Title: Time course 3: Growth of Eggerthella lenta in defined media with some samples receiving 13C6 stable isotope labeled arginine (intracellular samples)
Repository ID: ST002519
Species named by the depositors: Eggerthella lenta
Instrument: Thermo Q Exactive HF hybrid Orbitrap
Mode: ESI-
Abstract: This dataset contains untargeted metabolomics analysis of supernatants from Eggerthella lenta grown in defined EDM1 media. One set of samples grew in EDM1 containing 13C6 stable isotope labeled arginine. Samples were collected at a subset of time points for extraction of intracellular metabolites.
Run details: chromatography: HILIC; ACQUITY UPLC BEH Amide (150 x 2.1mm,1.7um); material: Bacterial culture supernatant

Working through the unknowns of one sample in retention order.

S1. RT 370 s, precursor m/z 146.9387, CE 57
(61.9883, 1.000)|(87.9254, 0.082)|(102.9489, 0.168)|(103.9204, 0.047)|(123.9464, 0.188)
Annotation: Reads as inorganic or metal-containing ion. This scan alone may not settle the call. The spectrum may be mixed.

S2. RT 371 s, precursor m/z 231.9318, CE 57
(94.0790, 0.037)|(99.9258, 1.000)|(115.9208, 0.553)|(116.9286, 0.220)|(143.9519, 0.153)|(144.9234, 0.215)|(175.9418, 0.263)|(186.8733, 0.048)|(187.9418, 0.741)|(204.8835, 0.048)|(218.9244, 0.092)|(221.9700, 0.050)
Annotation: Reads as inorganic or metal-containing ion.

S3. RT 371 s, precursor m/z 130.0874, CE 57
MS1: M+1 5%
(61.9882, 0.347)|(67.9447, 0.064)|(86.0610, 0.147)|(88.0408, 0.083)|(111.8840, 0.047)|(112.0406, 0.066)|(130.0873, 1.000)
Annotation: Composition C6H12NO2-; not identified further.

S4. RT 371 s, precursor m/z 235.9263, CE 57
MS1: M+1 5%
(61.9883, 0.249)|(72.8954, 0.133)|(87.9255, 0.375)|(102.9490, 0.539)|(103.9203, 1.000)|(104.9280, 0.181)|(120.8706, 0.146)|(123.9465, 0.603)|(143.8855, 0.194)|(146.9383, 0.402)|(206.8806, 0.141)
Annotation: Reads as inorganic or metal-containing ion.

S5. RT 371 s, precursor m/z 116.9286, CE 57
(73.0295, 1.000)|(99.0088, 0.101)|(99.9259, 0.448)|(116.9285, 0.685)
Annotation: No annotation. The spectrum may be mixed.

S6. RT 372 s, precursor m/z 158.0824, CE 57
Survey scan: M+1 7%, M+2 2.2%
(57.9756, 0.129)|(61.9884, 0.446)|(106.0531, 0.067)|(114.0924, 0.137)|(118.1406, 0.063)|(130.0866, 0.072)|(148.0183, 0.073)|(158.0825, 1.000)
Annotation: Composition C7H12NO3-; not identified further. This scan alone may not settle the call.
Peaks: 158.0825 C7H12NO3- precursor; 130.0866 C6H12NO2- (loss of CO); 114.0924 C6H12NO- (loss of CO2)

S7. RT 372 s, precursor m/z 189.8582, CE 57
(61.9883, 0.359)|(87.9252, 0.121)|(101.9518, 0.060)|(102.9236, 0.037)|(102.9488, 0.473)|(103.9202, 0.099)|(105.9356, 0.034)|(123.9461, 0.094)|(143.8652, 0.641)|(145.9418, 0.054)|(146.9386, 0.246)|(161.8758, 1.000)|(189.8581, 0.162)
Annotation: Reads as inorganic or metal-containing ion.

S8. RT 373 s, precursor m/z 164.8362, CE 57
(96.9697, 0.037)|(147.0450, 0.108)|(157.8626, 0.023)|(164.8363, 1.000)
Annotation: Reads as inorganic or metal-containing ion. This scan alone may not settle the call.

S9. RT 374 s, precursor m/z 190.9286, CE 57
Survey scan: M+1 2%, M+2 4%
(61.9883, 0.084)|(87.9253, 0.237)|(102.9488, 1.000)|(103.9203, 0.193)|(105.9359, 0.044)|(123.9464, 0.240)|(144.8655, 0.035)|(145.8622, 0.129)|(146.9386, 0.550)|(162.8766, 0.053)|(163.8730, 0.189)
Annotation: Reads as inorganic or metal-containing ion.

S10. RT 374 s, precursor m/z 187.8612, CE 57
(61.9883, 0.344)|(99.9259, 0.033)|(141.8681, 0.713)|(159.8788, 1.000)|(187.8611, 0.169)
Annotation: Reads as inorganic or metal-containing ion.

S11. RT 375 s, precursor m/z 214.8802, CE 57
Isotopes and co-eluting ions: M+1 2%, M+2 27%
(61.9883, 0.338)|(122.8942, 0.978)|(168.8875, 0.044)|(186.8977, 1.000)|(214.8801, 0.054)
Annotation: Reads as inorganic or metal-containing ion.

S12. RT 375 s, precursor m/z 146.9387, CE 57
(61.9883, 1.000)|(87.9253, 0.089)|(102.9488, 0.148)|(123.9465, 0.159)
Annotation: Reads as inorganic or metal-containing ion. The spectrum may be mixed.

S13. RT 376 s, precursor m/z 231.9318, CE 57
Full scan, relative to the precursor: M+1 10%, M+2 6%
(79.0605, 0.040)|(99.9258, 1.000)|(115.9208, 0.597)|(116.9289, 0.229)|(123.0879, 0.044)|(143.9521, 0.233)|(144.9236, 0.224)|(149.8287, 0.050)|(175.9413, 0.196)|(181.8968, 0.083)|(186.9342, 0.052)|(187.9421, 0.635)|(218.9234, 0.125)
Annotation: Reads as inorganic or metal-containing ion.

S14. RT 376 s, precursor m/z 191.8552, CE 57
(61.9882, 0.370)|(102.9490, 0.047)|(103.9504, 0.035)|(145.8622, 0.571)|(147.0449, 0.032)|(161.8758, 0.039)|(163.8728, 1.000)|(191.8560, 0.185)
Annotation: Reads as inorganic or metal-containing ion.

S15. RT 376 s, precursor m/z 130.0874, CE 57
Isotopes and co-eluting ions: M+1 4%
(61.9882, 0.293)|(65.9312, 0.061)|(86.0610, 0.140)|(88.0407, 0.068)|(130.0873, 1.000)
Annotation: Composition C6H12NO2-; not identified further.

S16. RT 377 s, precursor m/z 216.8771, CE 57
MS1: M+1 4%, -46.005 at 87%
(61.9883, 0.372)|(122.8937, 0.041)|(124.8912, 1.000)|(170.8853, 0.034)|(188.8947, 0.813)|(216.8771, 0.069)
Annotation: Reads as inorganic or metal-containing ion.
